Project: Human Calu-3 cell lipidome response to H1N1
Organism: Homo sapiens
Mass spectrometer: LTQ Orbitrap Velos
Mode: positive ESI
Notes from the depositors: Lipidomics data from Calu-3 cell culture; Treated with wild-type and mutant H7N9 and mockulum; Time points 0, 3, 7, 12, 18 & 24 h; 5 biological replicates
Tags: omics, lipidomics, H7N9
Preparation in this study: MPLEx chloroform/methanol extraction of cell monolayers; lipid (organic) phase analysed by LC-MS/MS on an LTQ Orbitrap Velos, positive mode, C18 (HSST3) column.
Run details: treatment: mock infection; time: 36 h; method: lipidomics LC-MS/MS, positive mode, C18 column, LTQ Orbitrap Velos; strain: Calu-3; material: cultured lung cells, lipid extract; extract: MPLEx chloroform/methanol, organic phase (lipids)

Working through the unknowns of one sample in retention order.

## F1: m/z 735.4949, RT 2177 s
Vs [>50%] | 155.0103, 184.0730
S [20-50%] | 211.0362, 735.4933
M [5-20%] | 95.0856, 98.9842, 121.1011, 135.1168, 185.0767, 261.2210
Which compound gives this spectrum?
By mass alone: 135.1168 C10H15+, 121.1011 C9H13+, 95.0856 C7H11+.

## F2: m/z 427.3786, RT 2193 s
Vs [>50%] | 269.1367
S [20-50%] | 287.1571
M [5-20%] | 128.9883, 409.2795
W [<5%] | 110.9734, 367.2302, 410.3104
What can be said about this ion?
Ion formula C26H51O4+; adduct and structure open. A better scan would help confirm this. Much of the strong signal is not assigned to this ion.

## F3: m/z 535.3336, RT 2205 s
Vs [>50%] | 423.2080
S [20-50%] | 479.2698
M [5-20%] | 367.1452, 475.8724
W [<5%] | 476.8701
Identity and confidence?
Tentative formulas, best first: C34H48O3P+ (66% of fragment height). Neutral losses: C4H8 to 479.2698.

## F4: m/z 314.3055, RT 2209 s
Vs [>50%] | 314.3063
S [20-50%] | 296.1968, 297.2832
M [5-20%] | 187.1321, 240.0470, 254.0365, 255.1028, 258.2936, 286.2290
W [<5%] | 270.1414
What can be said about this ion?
Best ion formula, uncertain: C19H40NO2+.

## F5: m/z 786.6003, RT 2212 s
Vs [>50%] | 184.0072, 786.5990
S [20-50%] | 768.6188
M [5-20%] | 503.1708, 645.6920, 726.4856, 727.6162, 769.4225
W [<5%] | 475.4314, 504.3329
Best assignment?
Best ion formula, uncertain: C44H85NO8P+. Confidence 0.56.

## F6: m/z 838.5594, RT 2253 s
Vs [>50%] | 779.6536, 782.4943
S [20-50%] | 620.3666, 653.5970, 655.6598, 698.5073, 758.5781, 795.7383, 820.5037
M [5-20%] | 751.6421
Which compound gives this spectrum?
Best ion formula, uncertain: C46H81NO10P+. This ion alone may not settle the call.

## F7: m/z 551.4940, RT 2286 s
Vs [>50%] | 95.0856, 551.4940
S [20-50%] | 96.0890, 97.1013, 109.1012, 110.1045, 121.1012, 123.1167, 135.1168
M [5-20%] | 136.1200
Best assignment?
By mass alone: 135.1168 C10H15+, 123.1167 C9H15+, 121.1012 C9H13+, 109.1012 C8H13+, 97.1013 C7H13+, 95.0856 C7H11+.

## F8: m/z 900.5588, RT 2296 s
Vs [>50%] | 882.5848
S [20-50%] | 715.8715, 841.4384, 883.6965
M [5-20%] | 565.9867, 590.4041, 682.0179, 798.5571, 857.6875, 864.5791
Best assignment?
Best ion formula, uncertain: C47H83NO13P+. This ion alone may not settle the call.

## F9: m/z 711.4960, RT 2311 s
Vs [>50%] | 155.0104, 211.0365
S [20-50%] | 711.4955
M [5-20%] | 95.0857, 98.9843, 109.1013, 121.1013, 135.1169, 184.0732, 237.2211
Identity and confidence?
Tentative formulas, best first: C40H72O8P+ (100% of fragment height). The first would be C40H71O8P as [M+H]+. If C40H72O8P+: main product ions: 237.2211 C16H29O+, 211.0365 C6H12O6P+, 155.0104 C3H8O5P+, 135.1169 C10H15+, 121.1013 C9H13+, 109.1013 C8H13+, 98.9843 H4O4P+, 95.0857 C7H11+.

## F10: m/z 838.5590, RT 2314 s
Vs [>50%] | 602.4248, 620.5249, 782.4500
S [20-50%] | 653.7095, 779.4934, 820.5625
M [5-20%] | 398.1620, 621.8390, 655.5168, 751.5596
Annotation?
Best ion formula, uncertain: C46H81NO10P+. A better scan would help confirm this.

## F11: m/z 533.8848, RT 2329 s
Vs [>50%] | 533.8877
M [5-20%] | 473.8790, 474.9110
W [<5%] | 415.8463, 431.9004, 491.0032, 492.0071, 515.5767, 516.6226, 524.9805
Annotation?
Reads as inorganic or metal-containing ion. Confidence 0.65.

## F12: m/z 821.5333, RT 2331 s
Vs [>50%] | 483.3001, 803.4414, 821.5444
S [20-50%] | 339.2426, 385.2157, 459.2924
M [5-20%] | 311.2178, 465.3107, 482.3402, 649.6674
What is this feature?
Best ion formula, uncertain: C46H78O10P+. A better scan would help confirm this.

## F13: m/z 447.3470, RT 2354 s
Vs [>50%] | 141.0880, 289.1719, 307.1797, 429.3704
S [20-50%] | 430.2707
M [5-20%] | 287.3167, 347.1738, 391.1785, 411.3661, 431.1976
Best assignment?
Best ion formula, uncertain: C28H47O4+. Much of the strong signal is not assigned to this ion.

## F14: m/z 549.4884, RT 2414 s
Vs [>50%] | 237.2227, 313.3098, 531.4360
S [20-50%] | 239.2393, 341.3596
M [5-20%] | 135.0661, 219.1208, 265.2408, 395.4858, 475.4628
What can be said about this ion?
Best ion formula, uncertain: C35H65O4+.

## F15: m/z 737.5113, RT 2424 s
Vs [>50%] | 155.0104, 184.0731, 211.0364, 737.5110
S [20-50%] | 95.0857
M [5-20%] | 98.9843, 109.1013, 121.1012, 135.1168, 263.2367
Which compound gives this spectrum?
Tentative formulas, best first: C42H74O8P+ (100% of fragment height). The first would be C42H73O8P as [M+H]+. If C42H74O8P+: main product ions: 263.2367 C18H31O+, 211.0364 C6H12O6P+, 155.0104 C3H8O5P+, 135.1168 C10H15+, 121.1012 C9H13+, 109.1013 C8H13+, 98.9843 H4O4P+, 95.0857 C7H11+.

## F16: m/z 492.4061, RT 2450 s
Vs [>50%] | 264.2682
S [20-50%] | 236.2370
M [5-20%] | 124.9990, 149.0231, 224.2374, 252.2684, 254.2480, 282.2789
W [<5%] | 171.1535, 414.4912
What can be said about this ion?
Best ion formula, uncertain: C30H54NO4+. Confidence 0.57.
Fragment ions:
282.2789 C18H36NO+
264.2682 C18H34N+
254.2480 C16H32NO+
252.2684 C17H34N+
236.2370 C16H30N+
224.2374 C15H30N+
149.0231 C8H5O3+

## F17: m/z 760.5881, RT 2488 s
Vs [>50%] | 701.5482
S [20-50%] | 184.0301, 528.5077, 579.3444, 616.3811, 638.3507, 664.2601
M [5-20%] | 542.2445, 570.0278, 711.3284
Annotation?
Best ion formula, uncertain: C42H83NO8P+. A better scan would help confirm this.

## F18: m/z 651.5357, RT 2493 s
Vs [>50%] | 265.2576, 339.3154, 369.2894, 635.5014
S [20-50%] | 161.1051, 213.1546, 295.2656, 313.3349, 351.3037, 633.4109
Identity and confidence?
Best ion formula, uncertain: C43H71O4+. A better scan would help confirm this.

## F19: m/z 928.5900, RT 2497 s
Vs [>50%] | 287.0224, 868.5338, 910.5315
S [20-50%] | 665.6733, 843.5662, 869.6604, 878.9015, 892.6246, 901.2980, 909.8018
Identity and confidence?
Best ion formula, uncertain: C49H87NO13P+.

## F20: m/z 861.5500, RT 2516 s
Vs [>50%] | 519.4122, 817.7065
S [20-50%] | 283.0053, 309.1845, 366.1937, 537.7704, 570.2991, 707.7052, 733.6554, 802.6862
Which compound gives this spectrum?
Best ion formula, uncertain: C45H82O13P+. This ion alone may not settle the call.

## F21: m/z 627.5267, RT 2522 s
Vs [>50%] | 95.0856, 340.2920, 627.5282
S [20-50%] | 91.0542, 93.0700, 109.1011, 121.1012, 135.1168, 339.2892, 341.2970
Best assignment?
Best ion formula, uncertain: C41H69O4+. The selected precursor is its M+2 isotope peak. Confidence 0.55.

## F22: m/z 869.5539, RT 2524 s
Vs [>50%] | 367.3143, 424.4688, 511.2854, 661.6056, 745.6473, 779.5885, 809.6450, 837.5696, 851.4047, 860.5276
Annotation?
Best ion formula, uncertain: C47H82O12P+.

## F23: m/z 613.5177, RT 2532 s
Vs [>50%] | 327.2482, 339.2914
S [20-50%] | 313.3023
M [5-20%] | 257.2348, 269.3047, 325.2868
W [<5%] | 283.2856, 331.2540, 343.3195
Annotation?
Ion formula C40H69O4+; adduct and structure open. A better scan would help confirm this.

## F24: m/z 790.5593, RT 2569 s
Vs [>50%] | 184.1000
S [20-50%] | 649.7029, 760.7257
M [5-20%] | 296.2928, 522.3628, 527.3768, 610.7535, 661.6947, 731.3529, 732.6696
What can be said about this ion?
Best ion formula, uncertain: C42H81NO10P+. A better scan would help confirm this.

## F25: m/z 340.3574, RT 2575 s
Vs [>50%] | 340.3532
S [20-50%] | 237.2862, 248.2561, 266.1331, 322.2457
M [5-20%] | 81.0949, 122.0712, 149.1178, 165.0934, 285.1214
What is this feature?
By mass alone: 122.0712 C6H8N3+.

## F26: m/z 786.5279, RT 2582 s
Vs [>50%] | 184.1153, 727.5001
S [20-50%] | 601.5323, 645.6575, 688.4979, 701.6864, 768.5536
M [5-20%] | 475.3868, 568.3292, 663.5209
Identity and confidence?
Best ion formula, uncertain: C42H77NO10P+. A better scan would help confirm this. Much of the strong signal is not assigned to this ion.

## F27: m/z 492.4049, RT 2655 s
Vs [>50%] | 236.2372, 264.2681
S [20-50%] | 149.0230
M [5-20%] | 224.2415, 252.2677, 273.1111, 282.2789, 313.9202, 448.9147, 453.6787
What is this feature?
Best ion formula, uncertain: C30H54NO4+. Confidence 0.57.
Fragment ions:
282.2789 C18H36NO+
264.2681 C18H34N+
252.2677 C17H34N+
236.2372 C16H30N+
149.0230 C8H5O3+

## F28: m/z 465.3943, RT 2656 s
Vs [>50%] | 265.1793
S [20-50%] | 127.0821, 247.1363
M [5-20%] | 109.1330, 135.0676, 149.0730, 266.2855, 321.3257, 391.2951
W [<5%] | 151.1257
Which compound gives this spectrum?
Likely formula C29H54O5 ([M+H-H2O]+, ion C29H53O4+). Class: Glycerolipids. A better scan would help confirm this. Confidence 0.87.
Fragment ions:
265.1793 C16H25O3+

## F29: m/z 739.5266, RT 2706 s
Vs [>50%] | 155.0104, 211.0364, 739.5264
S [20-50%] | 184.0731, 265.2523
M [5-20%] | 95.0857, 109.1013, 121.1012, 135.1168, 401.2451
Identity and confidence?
Tentative formulas, best first: C42H76O8P+ (100% of fragment height). The first would be C42H75O8P as [M+H]+. If C42H76O8P+: fragments: 401.2451 C21H38O5P+, 265.2523 C18H33O+, 211.0364 C6H12O6P+, 155.0104 C3H8O5P+, 135.1168 C10H15+, 121.1012 C9H13+, 109.1013 C8H13+, 95.0857 C7H11+.

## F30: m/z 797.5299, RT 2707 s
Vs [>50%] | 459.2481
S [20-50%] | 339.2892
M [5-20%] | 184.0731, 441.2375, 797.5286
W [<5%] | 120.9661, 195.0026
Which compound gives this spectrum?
Likely formula C42H79O10P ([M+Na]+, ion C42H79NaO10P+). Class: Glycerophospholipids. Confidence 0.79.
Fragment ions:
797.5286 C42H79NaO10P+ (precursor)
459.2481 C21H41NaO7P+
441.2375 C21H39NaO6P+
339.2892 C21H39O3+

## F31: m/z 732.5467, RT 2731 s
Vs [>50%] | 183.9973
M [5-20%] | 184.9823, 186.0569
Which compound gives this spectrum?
Best ion formula, uncertain: C40H77NO8P+. The selected precursor is its M+2 isotope peak.

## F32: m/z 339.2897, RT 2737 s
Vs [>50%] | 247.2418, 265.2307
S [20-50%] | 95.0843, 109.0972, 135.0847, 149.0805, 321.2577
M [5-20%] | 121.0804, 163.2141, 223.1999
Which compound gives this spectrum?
Best ion formula, uncertain: C21H39O3+.

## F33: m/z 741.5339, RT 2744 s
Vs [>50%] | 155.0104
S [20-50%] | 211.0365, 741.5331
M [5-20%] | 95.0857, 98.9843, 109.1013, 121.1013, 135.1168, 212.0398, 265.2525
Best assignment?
By mass alone: 135.1168 C10H15+, 121.1013 C9H13+, 109.1013 C8H13+, 95.0857 C7H11+.

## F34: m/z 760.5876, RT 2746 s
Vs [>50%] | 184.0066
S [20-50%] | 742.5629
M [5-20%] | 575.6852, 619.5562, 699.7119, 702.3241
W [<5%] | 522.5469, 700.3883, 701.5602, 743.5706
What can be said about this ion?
Best ion formula, uncertain: C42H83NO8P+. A better scan would help confirm this. Confidence 0.90.
